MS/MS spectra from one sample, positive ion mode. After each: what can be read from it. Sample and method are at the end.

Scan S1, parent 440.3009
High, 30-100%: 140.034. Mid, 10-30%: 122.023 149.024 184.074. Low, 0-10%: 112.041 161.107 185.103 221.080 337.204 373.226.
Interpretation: Fragments with one fitting formula: 161.107 C10H13N2+, 140.034 C6H6NO3+. Retention time: 404 s.

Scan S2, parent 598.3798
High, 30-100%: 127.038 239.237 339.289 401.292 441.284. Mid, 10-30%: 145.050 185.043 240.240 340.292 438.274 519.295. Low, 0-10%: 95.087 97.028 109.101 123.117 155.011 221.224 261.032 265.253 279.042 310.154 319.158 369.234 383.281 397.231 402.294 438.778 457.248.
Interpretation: Ion C28H56NO12+, likely [M+NH4]+ of C28H52O12; structure open. Retention time: 416 s.
Annotated peaks: 97.028 C5H5O2+; 109.101 C8H13+; 123.117 C9H15+; 127.038 C6H7O3+; 145.050 C6H9O4+; 239.237 C16H31O+; 265.253 C18H33O+; 339.289 C21H39O3+; 401.292 C22H41O6+

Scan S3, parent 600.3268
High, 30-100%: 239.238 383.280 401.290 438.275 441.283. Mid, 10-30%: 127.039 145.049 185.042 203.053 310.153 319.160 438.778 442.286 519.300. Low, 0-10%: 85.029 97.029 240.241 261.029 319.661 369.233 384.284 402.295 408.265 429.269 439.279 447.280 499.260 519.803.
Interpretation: Precursor loses C6H10O5 to 438.275. Fragments with one fitting formula: 97.029 C5H5O2+, 85.029 C4H5O2+. Retention time: 426 s.

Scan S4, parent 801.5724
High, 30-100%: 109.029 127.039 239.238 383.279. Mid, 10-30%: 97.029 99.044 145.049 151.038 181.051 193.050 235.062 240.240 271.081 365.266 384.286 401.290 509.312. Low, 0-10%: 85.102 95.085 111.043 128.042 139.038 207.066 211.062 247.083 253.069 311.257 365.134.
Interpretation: Tentative composition C44H81O12+. Retention time: 434 s.
Annotated peaks: 85.102 C6H13+; 95.085 C7H11+; 97.029 C5H5O2+; 99.044 C5H7O2+; 109.029 C6H5O2+; 127.039 C6H7O3+; 193.050 C10H9O4+; 207.066 C11H11O4+; 239.238 C16H31O+; 271.081 C12H15O7+; 311.257 C19H35O3+; 383.279 C22H39O5+; 401.290 C22H41O6+

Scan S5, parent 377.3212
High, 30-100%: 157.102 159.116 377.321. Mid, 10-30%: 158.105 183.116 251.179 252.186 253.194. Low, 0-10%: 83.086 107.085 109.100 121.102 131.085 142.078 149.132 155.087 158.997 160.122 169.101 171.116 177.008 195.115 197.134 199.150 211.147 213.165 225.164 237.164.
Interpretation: Tentative composition C28H41+. Retention time: 442 s.
Annotated peaks: 83.086 C6H11+; 107.085 C8H11+; 109.100 C8H13+; 121.102 C9H13+; 131.085 C10H11+; 149.132 C11H17+; 155.087 C12H11+; 157.102 C12H13+; 159.116 C12H15+; 169.101 C13H13+; 183.116 C14H15+; 211.147 C16H19+; 225.164 C17H21+; 237.164 C18H21+; 251.179 C19H23+; 253.194 C19H25+; 377.321 C28H41+ (precursor)

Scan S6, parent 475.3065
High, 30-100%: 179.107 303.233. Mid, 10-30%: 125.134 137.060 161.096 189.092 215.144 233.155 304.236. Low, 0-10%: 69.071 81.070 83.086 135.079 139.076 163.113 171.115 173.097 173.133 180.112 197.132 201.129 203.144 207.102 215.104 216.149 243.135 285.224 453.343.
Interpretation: Tentative composition C28H43O6+. Retention time: 443 s.
Annotated peaks: 69.071 C5H9+; 83.086 C6H11+; 137.060 C8H9O2+; 161.096 C11H13O+; 173.133 C13H17+; 179.107 C11H15O2+; 189.092 C12H13O2+; 197.132 C15H17+; 203.144 C14H19O+; 207.102 C12H15O3+; 215.144 C15H19O+; 303.233 C20H31O2+

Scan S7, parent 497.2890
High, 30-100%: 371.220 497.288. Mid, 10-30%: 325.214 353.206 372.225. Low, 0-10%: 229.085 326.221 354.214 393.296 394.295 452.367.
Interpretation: Ion C28H42NaO6+, likely [M+Na]+ of C28H42O6; structure open. Class: Prenol lipids. Retention time: 444 s.
Annotated peaks: 229.085 C14H13O3+; 325.214 C20H30NaO2+; 371.220 C21H32NaO4+; 497.288 C28H42NaO6+ (precursor)

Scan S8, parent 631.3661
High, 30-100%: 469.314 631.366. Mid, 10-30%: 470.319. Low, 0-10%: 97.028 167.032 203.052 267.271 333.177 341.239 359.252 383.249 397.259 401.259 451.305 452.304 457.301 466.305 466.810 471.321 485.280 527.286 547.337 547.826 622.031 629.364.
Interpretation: Ion C30H56NaO12+, likely [M+Na]+ of C30H56O12; structure open. Retention time: 449 s.
Annotated peaks: 203.052 C6H12NaO6+; 451.305 C24H44NaO6+; 469.314 C24H46NaO7+

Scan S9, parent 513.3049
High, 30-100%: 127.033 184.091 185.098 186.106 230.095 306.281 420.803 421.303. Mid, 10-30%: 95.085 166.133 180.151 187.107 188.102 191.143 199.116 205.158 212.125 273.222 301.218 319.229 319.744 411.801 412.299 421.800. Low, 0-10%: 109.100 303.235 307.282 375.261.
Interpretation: Unassigned. Retention time: 453 s.

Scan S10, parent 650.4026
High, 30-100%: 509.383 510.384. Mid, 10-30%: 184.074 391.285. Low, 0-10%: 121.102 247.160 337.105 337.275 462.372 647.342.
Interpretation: Tentative composition C32H61NO10P+. Another ion of the same compound would help confirm this. Retention time: 454 s.
Annotated peaks: 121.102 C9H13+; 184.074 C5H15NO4P+; 337.105 C13H22O8P+; 337.275 C21H37O3+; 391.285 C24H39O4+; 462.372 C25H53NO4P+; 509.383 C30H53O6+

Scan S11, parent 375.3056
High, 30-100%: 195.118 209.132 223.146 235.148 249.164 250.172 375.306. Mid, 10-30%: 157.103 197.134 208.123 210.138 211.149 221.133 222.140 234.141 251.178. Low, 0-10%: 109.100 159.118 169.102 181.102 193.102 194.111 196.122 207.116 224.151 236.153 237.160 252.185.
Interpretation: Tentative composition C28H39+. Another ion of the same compound would help confirm this. Retention time: 458 s.
Annotated peaks: 159.118 C12H15+; 169.102 C13H13+; 193.102 C15H13+; 195.118 C15H15+; 197.134 C15H17+; 207.116 C16H15+; 211.149 C16H19+; 221.133 C17H17+; 222.140 C17H18+•; 234.141 C18H18+•; 235.148 C18H19+; 249.164 C19H21+; 250.172 C19H22+•; 375.306 C28H39+ (precursor)

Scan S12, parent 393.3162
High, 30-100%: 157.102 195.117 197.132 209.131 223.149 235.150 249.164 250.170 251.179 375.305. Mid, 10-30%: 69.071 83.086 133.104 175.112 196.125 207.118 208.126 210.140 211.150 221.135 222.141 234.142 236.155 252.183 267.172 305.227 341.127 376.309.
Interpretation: Tentative composition C28H41O+. Retention time: 458 s.
Annotated peaks: 83.086 C6H11+; 157.102 C12H13+; 175.112 C12H15O+; 195.117 C15H15+; 196.125 C15H16+•; 197.132 C15H17+; 207.118 C16H15+; 208.126 C16H16+•; 210.140 C16H18+•; 222.141 C17H18+•; 223.149 C17H19+; 249.164 C19H21+; 251.179 C19H23+; 305.227 C23H29+; 375.305 C28H39+

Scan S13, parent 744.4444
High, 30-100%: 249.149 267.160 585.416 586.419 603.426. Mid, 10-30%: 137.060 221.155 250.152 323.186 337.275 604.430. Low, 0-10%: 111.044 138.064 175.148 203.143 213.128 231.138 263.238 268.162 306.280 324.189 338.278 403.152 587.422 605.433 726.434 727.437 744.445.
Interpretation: Precursor loses C2H8NO4P to 603.426. Formula candidates: C40H62N3O10+, score 0.38. Retention time: 460 s.

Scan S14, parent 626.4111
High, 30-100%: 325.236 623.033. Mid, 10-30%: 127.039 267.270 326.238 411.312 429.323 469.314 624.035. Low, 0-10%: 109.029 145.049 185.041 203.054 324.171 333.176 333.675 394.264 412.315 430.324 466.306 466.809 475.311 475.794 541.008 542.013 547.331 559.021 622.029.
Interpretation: Ion formula C30H60NO12+; adduct and structure open. This scan alone may not settle the call. Much of the strong signal is not assigned to this ion. Retention time: 464 s.

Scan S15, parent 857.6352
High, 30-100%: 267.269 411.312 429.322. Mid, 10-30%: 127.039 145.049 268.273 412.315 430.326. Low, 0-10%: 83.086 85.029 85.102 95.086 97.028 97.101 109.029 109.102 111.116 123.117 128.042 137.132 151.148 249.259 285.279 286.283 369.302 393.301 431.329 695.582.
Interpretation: Tentative composition C48H89O12+. Retention time: 465 s.
Annotated peaks: 95.086 C7H11+; 109.029 C6H5O2+; 109.102 C8H13+; 111.116 C8H15+; 123.117 C9H15+; 127.039 C6H7O3+; 137.132 C10H17+; 145.049 C6H9O4+; 249.259 C18H33+; 267.269 C18H35O+; 285.279 C18H37O2+; 393.301 C24H41O4+; 411.312 C24H43O5+; 429.322 C24H45O6+

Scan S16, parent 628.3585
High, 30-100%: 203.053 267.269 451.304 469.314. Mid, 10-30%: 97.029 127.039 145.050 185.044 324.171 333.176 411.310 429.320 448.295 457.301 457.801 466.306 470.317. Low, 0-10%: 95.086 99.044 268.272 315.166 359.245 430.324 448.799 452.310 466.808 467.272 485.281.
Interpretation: Precursor loses C6H10O5 to 466.306, C6H12O6 to 448.295. Fragments with one fitting formula: 127.039 C6H7O3+, 99.044 C5H7O2+, 97.029 C5H5O2+. Retention time: 467 s.

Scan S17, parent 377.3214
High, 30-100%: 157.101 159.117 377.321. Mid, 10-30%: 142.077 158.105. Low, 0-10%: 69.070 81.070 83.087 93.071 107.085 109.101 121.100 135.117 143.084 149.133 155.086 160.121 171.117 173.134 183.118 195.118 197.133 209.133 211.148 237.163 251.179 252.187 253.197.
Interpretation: Tentative composition C28H41+. Retention time: 484 s.
Annotated peaks: 81.070 C6H9+; 107.085 C8H11+; 135.117 C10H15+; 149.133 C11H17+; 157.101 C12H13+; 159.117 C12H15+; 171.117 C13H15+; 183.118 C14H15+; 195.118 C15H15+; 197.133 C15H17+; 211.148 C16H19+; 251.179 C19H23+; 377.321 C28H41+ (precursor)

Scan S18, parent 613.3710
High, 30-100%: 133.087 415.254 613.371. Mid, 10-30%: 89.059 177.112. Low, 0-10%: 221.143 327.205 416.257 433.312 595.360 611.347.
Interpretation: Precursor loses H2O to 595.360. Fragments with one fitting formula: 133.087 C6H13O3+. Retention time: 485 s.

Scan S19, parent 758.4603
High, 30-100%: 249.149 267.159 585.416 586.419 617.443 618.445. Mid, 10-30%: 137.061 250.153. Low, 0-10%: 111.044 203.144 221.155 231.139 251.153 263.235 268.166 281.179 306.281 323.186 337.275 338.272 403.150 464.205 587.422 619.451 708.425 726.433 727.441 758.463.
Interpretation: Tentative composition C39H69NO11P+. Retention time: 495 s.
Annotated peaks: 137.061 C8H9O2+; 231.139 C15H19O2+; 249.149 C15H21O3+; 267.159 C15H23O4+; 323.186 C18H27O5+; 337.275 C21H37O3+; 585.416 C36H57O6+; 617.443 C37H61O7+; 726.433 C38H65NO10P+; 758.463 C39H69NO11P+ (precursor)

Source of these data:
Source given for the study: food metagenome
MS platform: maXis
Run details: method: C18 reverse phase UHPLC, ESI positive, Bruker maXis impact HD; extract: ethanol-water (19:1); material: Mushrooms_cooked_from_fresh_NS_as_to_fat_added_in_cooking; setting: solid material, frozen; food category: food_source_fungi
Data set: GFOP - Food - Beverage - Data set 1
